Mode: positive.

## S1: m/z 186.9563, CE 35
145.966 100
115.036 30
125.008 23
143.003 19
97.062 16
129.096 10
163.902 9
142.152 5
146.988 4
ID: Likely inorganic or metal-containing ion. A better scan would help confirm this. Confidence 0.78. Retention time: 19.0 min.

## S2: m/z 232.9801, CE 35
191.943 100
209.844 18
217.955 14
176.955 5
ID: Likely inorganic or metal-containing ion. Confidence 0.65. Retention time: 19.0 min.

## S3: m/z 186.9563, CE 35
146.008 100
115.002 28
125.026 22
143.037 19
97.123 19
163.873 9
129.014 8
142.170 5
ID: Likely inorganic or metal-containing ion. A better scan would help confirm this. Confidence 0.78. Retention time: 19.0 min.

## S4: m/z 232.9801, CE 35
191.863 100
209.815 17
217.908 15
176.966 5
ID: Likely inorganic or metal-containing ion. A better scan would help confirm this. Confidence 0.78. Retention time: 19.0 min.

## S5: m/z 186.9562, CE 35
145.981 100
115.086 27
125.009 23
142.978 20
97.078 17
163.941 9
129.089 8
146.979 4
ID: Likely inorganic or metal-containing ion. A better scan would help confirm this. Confidence 0.78. Retention time: 19.0 min.

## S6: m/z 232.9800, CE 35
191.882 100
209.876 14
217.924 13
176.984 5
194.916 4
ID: Likely inorganic or metal-containing ion. Confidence 0.80. Retention time: 19.1 min.

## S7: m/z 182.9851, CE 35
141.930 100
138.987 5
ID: Likely inorganic or metal-containing ion. Confidence 0.65. Retention time: 19.1 min.

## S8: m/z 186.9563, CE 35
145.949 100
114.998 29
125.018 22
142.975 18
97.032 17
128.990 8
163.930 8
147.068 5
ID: Likely inorganic or metal-containing ion. A better scan would help confirm this. Confidence 0.78. Retention time: 19.1 min.

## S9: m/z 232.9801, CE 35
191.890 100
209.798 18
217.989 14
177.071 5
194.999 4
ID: Likely inorganic or metal-containing ion. A better scan would help confirm this. Confidence 0.78. Retention time: 19.1 min.

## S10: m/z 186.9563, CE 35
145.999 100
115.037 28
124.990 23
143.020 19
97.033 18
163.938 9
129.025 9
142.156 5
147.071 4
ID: Likely inorganic or metal-containing ion. A better scan would help confirm this. Confidence 0.78. Retention time: 19.1 min.

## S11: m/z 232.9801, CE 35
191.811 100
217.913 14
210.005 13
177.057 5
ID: Likely inorganic or metal-containing ion. Confidence 0.65. Retention time: 19.1 min.

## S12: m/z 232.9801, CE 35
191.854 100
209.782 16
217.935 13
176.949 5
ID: Likely inorganic or metal-containing ion. Confidence 0.65. Retention time: 19.2 min.

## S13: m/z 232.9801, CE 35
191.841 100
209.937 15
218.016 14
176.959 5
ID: Likely inorganic or metal-containing ion. A better scan would help confirm this. Confidence 0.78. Retention time: 19.2 min.

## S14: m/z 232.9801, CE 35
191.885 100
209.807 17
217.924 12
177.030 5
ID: Likely inorganic or metal-containing ion. Confidence 0.80. Retention time: 19.2 min.

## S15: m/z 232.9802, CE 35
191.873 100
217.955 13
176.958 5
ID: Likely inorganic or metal-containing ion. A better scan would help confirm this. Confidence 0.78. Retention time: 19.3 min.

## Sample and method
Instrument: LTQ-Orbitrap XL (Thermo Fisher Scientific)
Run details: blank injection
Dataset: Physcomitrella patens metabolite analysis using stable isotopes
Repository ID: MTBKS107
